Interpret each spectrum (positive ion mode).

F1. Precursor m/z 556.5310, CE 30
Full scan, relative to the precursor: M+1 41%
(556.530 100) <C34H70NO4+ (precursor)>
(81.070 56) <C6H9+>
(95.085 55) <C7H11+>
(69.070 38) <C5H9+>
(67.054 37) <C5H7+>
(83.085 35) <C6H11+>
(121.101 32) <C9H13+>
(109.101 31) <C8H13+>
(135.116 27) <C10H15+>
(97.101 26) <C7H13+>
(55.054 21) <C4H7+>
(57.070 20) <C4H9+>
(96.092 18)
(71.086 16) <C5H11+>
Interpretation: Best ion formula, uncertain: C34H70NO4+. Estimated probability 0.56. Observed at 25.2 min.

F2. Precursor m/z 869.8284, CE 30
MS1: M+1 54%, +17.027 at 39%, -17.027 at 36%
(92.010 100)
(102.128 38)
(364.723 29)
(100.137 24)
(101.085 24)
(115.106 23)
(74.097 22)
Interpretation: Fragments with one fitting formula: 102.128 C6H16N+, 74.097 C4H12N+. No formula scored well. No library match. Observed at 25.2 min.

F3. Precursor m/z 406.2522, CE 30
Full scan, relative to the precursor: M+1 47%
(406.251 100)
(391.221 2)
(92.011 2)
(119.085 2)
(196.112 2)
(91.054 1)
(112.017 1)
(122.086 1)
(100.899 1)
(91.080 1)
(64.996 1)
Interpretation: [M+H]+ of C30H31N; best candidate, uncertain: diAMS, CC(C)(c1ccccc1)c1ccc(Nc2ccc(C(C)(C)c3ccccc3)cc2)cc1. Observed at 25.2 min.

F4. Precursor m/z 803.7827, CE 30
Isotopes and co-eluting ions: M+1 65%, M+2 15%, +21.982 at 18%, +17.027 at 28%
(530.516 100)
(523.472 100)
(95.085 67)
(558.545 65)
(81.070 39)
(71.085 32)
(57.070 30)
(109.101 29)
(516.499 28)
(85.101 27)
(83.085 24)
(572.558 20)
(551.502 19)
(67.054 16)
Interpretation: Fragments with one fitting formula: 109.101 C8H13+, 95.085 C7H11+, 85.101 C6H13+, 83.085 C6H11+, 81.070 C6H9+, 71.085 C5H11+, 67.054 C5H7+, 57.070 C4H9+. No formula scored well. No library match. Observed at 25.2 min.

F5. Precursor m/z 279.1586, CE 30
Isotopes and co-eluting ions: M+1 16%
(149.023 100) <C8H5O3+>
(71.085 6) <C5H11+>
(57.070 6) <C4H9+>
Interpretation: [M+H]+ of C16H22O4; best candidate, uncertain: MEHP, CCCCC(CC)COC(=O)c1ccccc1C(=O)O. Class: Benzene and substituted derivatives. Estimated probability 0.66. Observed at 25.1 min.
Possible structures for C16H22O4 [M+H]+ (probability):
MEHP, CCCCC(CC)COC(=O)c1ccccc1C(=O)O 66%
Octyl hydrogen phthalate, CCCCCCCCOC(=O)c1ccccc1C(=O)O 4%
something else 30%

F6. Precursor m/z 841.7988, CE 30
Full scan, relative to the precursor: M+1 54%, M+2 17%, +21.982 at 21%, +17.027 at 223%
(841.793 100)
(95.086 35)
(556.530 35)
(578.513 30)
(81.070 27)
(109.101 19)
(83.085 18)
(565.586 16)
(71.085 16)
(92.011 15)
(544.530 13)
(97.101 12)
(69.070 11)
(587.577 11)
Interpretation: Fragments with one fitting formula: 109.101 C8H13+, 97.101 C7H13+, 95.086 C7H11+, 83.085 C6H11+, 81.070 C6H9+, 71.085 C5H11+, 69.070 C5H9+. No formula scored well. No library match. Observed at 25.2 min.

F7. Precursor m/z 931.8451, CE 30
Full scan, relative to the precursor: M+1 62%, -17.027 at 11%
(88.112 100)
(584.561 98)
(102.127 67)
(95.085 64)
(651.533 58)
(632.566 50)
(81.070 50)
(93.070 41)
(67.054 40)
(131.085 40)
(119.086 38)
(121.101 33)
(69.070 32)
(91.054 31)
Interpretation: Fragments with one fitting formula: 131.085 C10H11+, 121.101 C9H13+, 119.086 C9H11+, 102.127 C6H16N+, 95.085 C7H11+, 93.070 C7H9+, 91.054 C7H7+, 88.112 C5H14N+, 81.070 C6H9+, 69.070 C5H9+, 67.054 C5H7+. Commonly read as 91.054 (benzyl or tropylium), though other structures fit. No formula scored well. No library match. Observed at 25.2 min.

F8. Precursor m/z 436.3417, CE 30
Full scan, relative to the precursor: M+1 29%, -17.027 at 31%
(149.023 100) <C8H5O3+>
(71.085 15) <C5H11+>
(167.034 13) <C8H7O4+>
(57.070 11) <C4H9+>
(92.010 9)
(186.859 5)
(70.001 4)
Interpretation: Ion C26H46NO4+, likely [M+NH4]+ of C26H42O4; structure open. Class: Benzene and substituted derivatives. Estimated probability 0.92. Observed at 25.2 min.
Possible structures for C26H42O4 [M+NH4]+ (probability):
Dinonyl phthalate, CCCCCCCCCOC(=O)c1ccccc1C(=O)OCCCCCCCCC 11%
Octyl decyl phthalate, CCCCCCCCCCOC(=O)c1ccccc1C(=O)OCCCCCCCC 5%
1-O-heptyl 2-O-undecyl benzene-1,2-dicarboxylate, CCCCCCCCCCCOC(=O)c1ccccc1C(=O)OCCCCCCC 4%
bis(2-ethylheptyl) benzene-1,2-dicarboxylate, CCCCCC(CC)COC(=O)c1ccccc1C(=O)OCC(CC)CCCCC 3%
something else 77%

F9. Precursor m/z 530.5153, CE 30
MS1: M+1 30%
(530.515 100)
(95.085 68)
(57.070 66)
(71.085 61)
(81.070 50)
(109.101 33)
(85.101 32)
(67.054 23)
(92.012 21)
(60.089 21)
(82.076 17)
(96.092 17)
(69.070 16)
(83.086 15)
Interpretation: Fragments with one fitting formula: 109.101 C8H13+, 95.085 C7H11+, 85.101 C6H13+, 83.086 C6H11+, 81.070 C6H9+, 71.085 C5H11+, 69.070 C5H9+, 67.054 C5H7+, 57.070 C4H9+. Ranked ion formulas (unconfirmed): C32H68NO4+ 0.23. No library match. Observed at 25.1 min.

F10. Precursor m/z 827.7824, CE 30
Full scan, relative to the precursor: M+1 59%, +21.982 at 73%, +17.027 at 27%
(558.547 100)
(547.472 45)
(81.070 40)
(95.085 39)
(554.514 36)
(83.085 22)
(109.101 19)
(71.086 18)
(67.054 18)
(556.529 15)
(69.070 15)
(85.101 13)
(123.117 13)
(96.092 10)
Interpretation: Fragments with one fitting formula: 123.117 C9H15+, 109.101 C8H13+, 95.085 C7H11+, 85.101 C6H13+, 83.085 C6H11+, 81.070 C6H9+, 71.086 C5H11+, 69.070 C5H9+, 67.054 C5H7+. No formula scored well. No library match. Observed at 25.0 min.

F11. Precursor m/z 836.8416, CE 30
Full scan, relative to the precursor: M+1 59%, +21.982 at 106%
(556.531 100) <C34H70NO4+>
(565.587 42)
(95.085 25) <C7H11+>
(558.548 24)
(81.070 21) <C6H9+>
(320.317 13)
(121.101 12) <C9H13+>
(109.101 11) <C8H13+>
(83.086 10) <C6H11+>
(563.576 10) <C38H75O2+>
(67.054 10) <C5H7+>
(69.070 10) <C5H9+>
(71.085 8) <C5H11+>
(96.092 8)
Interpretation: Best ion formula, uncertain: C54H110NO4+. Class: Glycerolipids. Estimated probability 0.84. Observed at 25.3 min.

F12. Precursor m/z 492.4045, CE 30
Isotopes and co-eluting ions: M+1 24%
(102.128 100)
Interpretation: Best ion formula, uncertain: C30H54NO4+. Estimated probability 0.81. Observed at 25.2 min.

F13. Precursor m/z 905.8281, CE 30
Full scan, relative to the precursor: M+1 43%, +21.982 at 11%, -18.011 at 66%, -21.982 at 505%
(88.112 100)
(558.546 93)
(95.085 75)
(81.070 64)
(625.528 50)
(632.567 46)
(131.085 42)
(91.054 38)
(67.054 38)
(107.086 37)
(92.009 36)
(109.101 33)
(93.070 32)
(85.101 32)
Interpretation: Fragments with one fitting formula: 131.085 C10H11+, 109.101 C8H13+, 107.086 C8H11+, 95.085 C7H11+, 93.070 C7H9+, 91.054 C7H7+, 88.112 C5H14N+, 85.101 C6H13+, 81.070 C6H9+, 67.054 C5H7+. Commonly read as 91.054 (benzyl or tropylium), though other structures fit. No formula scored well. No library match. Observed at 25.3 min.

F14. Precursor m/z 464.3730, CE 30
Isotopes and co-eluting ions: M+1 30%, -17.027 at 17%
(74.096 100) <C4H12N+>
Interpretation: Best ion formula, uncertain: C28H50NO4+. Estimated probability 0.78. Observed at 25.2 min.

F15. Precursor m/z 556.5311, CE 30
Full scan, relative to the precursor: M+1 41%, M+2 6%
(556.530 100) <C34H70NO4+ (precursor)>
(95.085 54) <C7H11+>
(81.070 51) <C6H9+>
(83.086 36) <C6H11+>
(67.054 33) <C5H7+>
(69.070 32) <C5H9+>
(121.101 28) <C9H13+>
(97.101 23) <C7H13+>
(109.101 22) <C8H13+>
(135.116 21) <C10H15+>
(55.054 18) <C4H7+>
(96.092 16)
(57.070 15) <C4H9+>
(110.107 13)
Interpretation: Best ion formula, uncertain: C34H70NO4+. Estimated probability 0.56. Observed at 25.1 min.

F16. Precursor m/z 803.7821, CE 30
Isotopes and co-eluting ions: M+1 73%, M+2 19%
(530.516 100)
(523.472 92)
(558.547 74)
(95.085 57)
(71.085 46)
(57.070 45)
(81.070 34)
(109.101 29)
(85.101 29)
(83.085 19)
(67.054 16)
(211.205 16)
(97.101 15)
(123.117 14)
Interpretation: Fragments with one fitting formula: 123.117 C9H15+, 109.101 C8H13+, 97.101 C7H13+, 95.085 C7H11+, 85.101 C6H13+, 83.085 C6H11+, 81.070 C6H9+, 71.085 C5H11+, 67.054 C5H7+, 57.070 C4H9+. No formula scored well. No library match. Observed at 25.3 min.

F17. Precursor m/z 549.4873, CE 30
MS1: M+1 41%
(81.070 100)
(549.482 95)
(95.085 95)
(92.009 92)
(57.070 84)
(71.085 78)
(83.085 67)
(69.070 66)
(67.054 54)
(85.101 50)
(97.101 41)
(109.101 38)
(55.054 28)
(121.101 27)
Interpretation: Fragments with one fitting formula: 121.101 C9H13+, 109.101 C8H13+, 97.101 C7H13+, 95.085 C7H11+, 85.101 C6H13+, 83.085 C6H11+, 81.070 C6H9+, 71.085 C5H11+, 69.070 C5H9+, 67.054 C5H7+, 57.070 C4H9+, 55.054 C4H7+. No formula scored well. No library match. Observed at 25.1 min.

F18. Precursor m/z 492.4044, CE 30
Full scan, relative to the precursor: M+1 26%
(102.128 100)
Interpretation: Best ion formula, uncertain: C30H54NO4+. Estimated probability 0.81. Observed at 25.1 min.

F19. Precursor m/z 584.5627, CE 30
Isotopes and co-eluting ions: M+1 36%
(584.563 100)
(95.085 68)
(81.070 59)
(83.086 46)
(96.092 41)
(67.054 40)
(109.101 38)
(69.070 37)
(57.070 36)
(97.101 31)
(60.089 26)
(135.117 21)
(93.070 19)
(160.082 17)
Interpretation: Fragments with one fitting formula: 135.117 C10H15+, 109.101 C8H13+, 97.101 C7H13+, 95.085 C7H11+, 93.070 C7H9+, 83.086 C6H11+, 81.070 C6H9+, 69.070 C5H9+, 67.054 C5H7+, 57.070 C4H9+. Ranked ion formulas (unconfirmed): C36H74NO4+ 0.38. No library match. Observed at 25.2 min.

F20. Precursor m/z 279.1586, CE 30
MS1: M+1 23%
(149.023 100) <C8H5O3+>
(57.070 6) <C4H9+>
(71.085 6) <C5H11+>
Interpretation: [M+H]+ of C16H22O4; best candidate, uncertain: MEHP, CCCCC(CC)COC(=O)c1ccccc1C(=O)O. Class: Benzene and substituted derivatives. Estimated probability 0.66. Observed at 25.2 min.
Possible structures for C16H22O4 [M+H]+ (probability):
MEHP, CCCCC(CC)COC(=O)c1ccccc1C(=O)O 66%
Octyl hydrogen phthalate, CCCCCCCCOC(=O)c1ccccc1C(=O)O 4%
something else 30%

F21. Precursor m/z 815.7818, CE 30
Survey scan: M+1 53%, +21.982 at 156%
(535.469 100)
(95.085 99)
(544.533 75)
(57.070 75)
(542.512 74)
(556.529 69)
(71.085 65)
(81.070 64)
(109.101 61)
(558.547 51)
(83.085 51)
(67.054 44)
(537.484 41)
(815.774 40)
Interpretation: Fragments with one fitting formula: 109.101 C8H13+, 95.085 C7H11+, 83.085 C6H11+, 81.070 C6H9+, 71.085 C5H11+, 67.054 C5H7+, 57.070 C4H9+. No formula scored well. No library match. Observed at 25.1 min.

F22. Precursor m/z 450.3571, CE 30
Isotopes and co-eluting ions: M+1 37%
(60.081 100) <C3H10N+>
(92.010 11)
(149.023 10) <C8H5O3+>
Interpretation: Ion formula C27H48NO4+; adduct and structure open. This scan alone may not settle the call. Estimated probability 0.95. Observed at 25.1 min.

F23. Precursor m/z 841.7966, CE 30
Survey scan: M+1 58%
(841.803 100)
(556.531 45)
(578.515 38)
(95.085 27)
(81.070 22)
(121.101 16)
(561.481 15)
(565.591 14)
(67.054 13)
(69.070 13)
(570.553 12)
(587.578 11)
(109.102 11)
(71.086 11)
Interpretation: Fragments with one fitting formula: 121.101 C9H13+, 95.085 C7H11+, 81.070 C6H9+, 71.086 C5H11+, 69.070 C5H9+, 67.054 C5H7+. No formula scored well. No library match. Observed at 25.1 min.

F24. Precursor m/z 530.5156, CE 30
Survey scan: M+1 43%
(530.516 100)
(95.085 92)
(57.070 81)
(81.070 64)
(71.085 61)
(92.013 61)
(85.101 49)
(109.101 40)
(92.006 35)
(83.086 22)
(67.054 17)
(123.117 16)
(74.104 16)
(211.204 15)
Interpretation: Fragments with one fitting formula: 123.117 C9H15+, 109.101 C8H13+, 95.085 C7H11+, 85.101 C6H13+, 83.086 C6H11+, 81.070 C6H9+, 71.085 C5H11+, 67.054 C5H7+, 57.070 C4H9+. Ranked ion formulas (unconfirmed): C32H68NO4+ 0.26. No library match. Observed at 25.2 min.

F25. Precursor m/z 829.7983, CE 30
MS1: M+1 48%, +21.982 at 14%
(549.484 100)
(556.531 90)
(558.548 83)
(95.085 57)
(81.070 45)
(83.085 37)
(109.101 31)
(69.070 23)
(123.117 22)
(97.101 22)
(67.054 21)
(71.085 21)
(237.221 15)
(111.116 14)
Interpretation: Fragments with one fitting formula: 123.117 C9H15+, 111.116 C8H15+, 109.101 C8H13+, 97.101 C7H13+, 95.085 C7H11+, 83.085 C6H11+, 81.070 C6H9+, 71.085 C5H11+, 69.070 C5H9+, 67.054 C5H7+. No formula scored well. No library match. Observed at 25.2 min.

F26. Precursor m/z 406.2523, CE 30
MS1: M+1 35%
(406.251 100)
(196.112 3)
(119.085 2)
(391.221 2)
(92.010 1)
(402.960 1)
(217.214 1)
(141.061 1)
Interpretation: Ion formula C30H32N+; adduct and structure open. This scan alone may not settle the call. Observed at 25.1 min.

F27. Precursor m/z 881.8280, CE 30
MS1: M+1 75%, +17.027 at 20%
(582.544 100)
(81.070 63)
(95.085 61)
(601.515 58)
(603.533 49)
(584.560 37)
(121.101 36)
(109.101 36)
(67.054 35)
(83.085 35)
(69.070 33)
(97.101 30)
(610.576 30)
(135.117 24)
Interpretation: Fragments with one fitting formula: 135.117 C10H15+, 121.101 C9H13+, 109.101 C8H13+, 97.101 C7H13+, 95.085 C7H11+, 83.085 C6H11+, 81.070 C6H9+, 69.070 C5H9+, 67.054 C5H7+. No formula scored well. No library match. Observed at 25.3 min.

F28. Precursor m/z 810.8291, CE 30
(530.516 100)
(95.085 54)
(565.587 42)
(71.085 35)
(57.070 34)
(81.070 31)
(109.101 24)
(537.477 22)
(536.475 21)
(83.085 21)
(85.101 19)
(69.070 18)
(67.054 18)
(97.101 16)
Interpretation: Fragments with one fitting formula: 109.101 C8H13+, 97.101 C7H13+, 95.085 C7H11+, 85.101 C6H13+, 83.085 C6H11+, 81.070 C6H9+, 71.085 C5H11+, 69.070 C5H9+, 67.054 C5H7+, 57.070 C4H9+. No formula scored well. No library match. The spectrum may be mixed. Observed at 25.1 min.

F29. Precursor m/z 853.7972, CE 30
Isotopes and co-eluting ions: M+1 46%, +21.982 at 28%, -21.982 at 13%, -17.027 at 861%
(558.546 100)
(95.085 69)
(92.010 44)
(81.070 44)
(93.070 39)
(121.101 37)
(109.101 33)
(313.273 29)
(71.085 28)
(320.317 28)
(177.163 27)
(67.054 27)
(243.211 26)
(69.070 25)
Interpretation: Fragments with one fitting formula: 121.101 C9H13+, 109.101 C8H13+, 95.085 C7H11+, 93.070 C7H9+, 81.070 C6H9+, 71.085 C5H11+, 69.070 C5H9+, 67.054 C5H7+. No formula scored well. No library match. Observed at 25.1 min.

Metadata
Organism: Mus musculus
Instrument: Thermo Q Exactive Orbitrap
Sample: material: differentiated adipocytes (cultured cells); time: 96 h; strain: 3T3-L1; dose: 100 uM; cobalamin: 500 nM; treatment: iso-FA 16:0[D7] tracer; genotype: Bckdha knockout
Dataset: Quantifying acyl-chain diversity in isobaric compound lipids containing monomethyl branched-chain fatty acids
